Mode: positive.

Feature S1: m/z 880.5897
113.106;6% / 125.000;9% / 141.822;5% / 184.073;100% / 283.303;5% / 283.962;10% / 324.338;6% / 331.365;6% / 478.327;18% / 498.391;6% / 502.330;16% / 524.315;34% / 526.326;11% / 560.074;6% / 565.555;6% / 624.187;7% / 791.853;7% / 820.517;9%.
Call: Ion formula probably C45H87NO13P+. This scan alone may not settle the call. Confidence 0.69. It comes off at 1038 s.
Peak assignments: 125.000 C2H6O4P+; 184.073 C5H15NO4P+; 478.327 C24H49NO6P+; 498.391 C25H57NO6P+; 502.330 C26H49NO6P+; 565.555 C37H73O3+

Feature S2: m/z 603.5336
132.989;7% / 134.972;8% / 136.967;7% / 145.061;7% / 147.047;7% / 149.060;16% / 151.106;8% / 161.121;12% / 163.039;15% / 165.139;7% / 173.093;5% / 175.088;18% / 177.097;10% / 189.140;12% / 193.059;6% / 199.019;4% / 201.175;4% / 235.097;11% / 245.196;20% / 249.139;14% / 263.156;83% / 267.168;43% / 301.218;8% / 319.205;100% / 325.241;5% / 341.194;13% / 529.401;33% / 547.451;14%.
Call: Ion formula C39H71O4+; adduct and structure open. This scan alone may not settle the call. Some main peaks are unassigned, so the spectrum may be mixed. It comes off at 1042 s.

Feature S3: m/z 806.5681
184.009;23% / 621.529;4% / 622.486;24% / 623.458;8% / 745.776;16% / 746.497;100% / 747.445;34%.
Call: Ion formula probably C46H81NO8P+. This scan alone may not settle the call. Some main peaks are unassigned, so the spectrum may be mixed. It comes off at 1055 s.

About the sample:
Sample origin: Homo sapiens
Instrument: LTQ Velos ETD
Study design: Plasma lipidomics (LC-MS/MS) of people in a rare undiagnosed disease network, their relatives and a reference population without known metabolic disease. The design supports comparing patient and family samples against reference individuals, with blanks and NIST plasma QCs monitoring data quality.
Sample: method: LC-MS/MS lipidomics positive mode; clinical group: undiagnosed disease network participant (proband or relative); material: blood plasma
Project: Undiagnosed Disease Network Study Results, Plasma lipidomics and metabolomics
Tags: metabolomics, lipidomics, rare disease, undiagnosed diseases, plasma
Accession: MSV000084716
